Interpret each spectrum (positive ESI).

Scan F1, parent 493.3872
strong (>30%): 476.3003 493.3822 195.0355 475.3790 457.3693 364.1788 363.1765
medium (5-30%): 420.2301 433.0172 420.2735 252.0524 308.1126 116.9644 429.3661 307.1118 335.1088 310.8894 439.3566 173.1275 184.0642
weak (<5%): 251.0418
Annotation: Tentative composition C30H53O5+. This scan alone may not settle the call. Retention time: 1.1 min.

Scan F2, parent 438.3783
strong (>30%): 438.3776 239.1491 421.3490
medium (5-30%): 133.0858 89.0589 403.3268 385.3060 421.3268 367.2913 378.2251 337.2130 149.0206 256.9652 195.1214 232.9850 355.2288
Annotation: Tentative composition C23H52NO6+. Retention time: 1.1 min.
Peak formulas, by exact mass: 438.3776 C23H52NO6+ (precursor); 239.1491 C10H23O6+
Possible structures for C23H48O6 [M+NH4]+ (probability): 2-[2-[2-[2-(2-tridecoxyethoxy)ethoxy]ethoxy]ethoxy]ethanol, CCCCCCCCCCCCCOCCOCCOCCOCCOCCO 21%; CCCCCCCCCC(CCC)OCCOCCOCCOCCOCCO 4%; CC(C)CC(C)CCCC(C)CCOCCOCCOCCOCCOCCO 3%; none of these 72%

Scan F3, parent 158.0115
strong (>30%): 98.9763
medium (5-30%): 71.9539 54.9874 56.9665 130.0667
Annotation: Reads as inorganic or metal-containing ion. Retention time: 1.1 min.

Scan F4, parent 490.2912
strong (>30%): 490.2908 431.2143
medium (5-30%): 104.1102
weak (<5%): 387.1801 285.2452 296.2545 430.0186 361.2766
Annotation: A weak lead: LPC 14:0, C22H46NO7P, [M+Na]+. Retention time: 1.1 min.
Peak formulas, by exact mass: 490.2908 C22H46NNaO7P+ (precursor); 431.2143 C19H37NaO7P+ (C3H9N lost); 296.2545 C16H35NNaO2+

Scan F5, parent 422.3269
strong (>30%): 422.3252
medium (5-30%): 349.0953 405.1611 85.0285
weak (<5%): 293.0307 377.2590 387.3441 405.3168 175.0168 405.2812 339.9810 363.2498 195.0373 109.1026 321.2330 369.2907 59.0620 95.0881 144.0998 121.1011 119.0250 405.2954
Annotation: Tentative composition C25H44NO4+. This scan alone may not settle the call. Retention time: 1.1 min.

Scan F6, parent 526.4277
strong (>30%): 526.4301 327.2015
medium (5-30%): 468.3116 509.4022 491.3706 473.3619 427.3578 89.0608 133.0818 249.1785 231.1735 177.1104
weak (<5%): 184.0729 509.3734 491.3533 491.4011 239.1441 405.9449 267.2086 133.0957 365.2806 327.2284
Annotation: Ion formula C27H60NO8+; adduct and structure open. This scan alone may not settle the call. Retention time: 1.1 min.

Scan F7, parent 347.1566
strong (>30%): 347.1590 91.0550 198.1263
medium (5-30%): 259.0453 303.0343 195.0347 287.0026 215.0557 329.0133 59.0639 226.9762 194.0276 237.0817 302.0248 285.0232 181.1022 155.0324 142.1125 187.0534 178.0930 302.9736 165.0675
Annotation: Ion formula C22H23N2S+; adduct and structure open. This scan alone may not settle the call. Retention time: 1.0 min.

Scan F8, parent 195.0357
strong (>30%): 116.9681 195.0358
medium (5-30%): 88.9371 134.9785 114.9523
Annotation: Reads as inorganic or metal-containing ion. Retention time: 1.1 min.

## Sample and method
Organism or sample type: Homo sapiens
Material: fasted plasma
Clinical group: bipolar disorder (type I)
Method: positive mode QTOF
Dataset: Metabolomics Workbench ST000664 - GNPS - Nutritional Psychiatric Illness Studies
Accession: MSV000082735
